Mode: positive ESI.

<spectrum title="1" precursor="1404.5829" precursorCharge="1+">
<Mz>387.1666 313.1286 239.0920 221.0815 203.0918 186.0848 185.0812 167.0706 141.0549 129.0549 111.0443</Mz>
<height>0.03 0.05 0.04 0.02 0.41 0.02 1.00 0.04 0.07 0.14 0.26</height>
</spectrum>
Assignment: Low-mass fragments fit 141.0549 C7H9O3+, 129.0549 C6H9O3+, 111.0443 C6H7O2+. RT 217 s.

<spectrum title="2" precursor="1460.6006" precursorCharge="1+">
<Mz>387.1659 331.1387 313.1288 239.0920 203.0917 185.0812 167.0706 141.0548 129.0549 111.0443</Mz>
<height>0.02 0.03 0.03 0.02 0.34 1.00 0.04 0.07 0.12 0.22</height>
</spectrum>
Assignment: Low-mass fragments fit 141.0548 C7H9O3+, 129.0549 C6H9O3+, 111.0443 C6H7O2+. RT 237 s.

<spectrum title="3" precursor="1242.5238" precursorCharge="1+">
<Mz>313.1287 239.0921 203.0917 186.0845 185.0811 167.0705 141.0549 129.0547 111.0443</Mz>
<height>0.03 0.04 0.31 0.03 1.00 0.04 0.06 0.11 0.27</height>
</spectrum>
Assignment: Low-mass fragments fit 141.0549 C7H9O3+, 129.0547 C6H9O3+, 111.0443 C6H7O2+. RT 248 s.

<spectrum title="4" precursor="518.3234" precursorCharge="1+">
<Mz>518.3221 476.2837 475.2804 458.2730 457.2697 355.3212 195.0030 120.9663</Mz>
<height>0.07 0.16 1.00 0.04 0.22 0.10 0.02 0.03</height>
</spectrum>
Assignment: A weak lead: LPE 19:0, C24H50NO7P, [M+Na]+. RT 468 s.
Fragment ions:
  m/z 355.3212 C22H43O3+ loss of C2H7NNaO4P
  m/z 457.2697 C22H43NaO6P+ loss of C2H7NO
  m/z 475.2804 C22H45NaO7P+ loss of C2H5N
  m/z 518.3221 C24H50NNaO7P+ precursor

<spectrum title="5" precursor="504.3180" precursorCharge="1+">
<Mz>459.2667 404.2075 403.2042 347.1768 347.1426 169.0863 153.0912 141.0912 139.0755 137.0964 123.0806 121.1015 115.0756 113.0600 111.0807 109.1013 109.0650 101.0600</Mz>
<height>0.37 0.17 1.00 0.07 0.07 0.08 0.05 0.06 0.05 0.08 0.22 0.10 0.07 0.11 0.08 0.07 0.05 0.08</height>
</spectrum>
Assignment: Low-mass fragments fit 169.0863 C9H13O3+, 141.0912 C8H13O2+, 137.0964 C9H13O+, 123.0806 C8H11O+, 121.1015 C9H13+, 115.0756 C6H11O2+, 113.0600 C6H9O2+, 111.0807 C7H11O+, 109.1013 C8H13+, 109.0650 C7H9O+, 101.0600 C5H9O2+. RT 511 s.

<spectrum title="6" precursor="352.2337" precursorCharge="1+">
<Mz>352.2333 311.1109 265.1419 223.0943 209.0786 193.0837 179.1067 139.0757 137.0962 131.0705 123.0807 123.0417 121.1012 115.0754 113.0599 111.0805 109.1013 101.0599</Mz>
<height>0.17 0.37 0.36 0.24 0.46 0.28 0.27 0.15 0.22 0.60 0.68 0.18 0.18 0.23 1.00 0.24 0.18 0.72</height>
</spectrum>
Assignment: Low-mass fragments fit 139.0757 C8H11O2+, 137.0962 C9H13O+, 131.0705 C6H11O3+, 123.0807 C8H11O+, 121.1012 C9H13+, 115.0754 C6H11O2+, 113.0599 C6H9O2+, 111.0805 C7H11O+, 109.1013 C8H13+, 101.0599 C5H9O2+. Ranked ion formulas (unconfirmed): C16H34NO7+ 0.13. RT 511 s.

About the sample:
Organism or sample type: Rhodococcus sp. OK269
Instrument: Q Exactive
This injection: material: culture supernatant; method: C18 reverse phase, positive mode, Q Exactive; extract: methanol-water (1:1); strain: Rhodococcus sp. OK269; medium: R2A
Project: Populus trees 153 microbial isolates
Keywords: Populus tree, Plant-microbiome
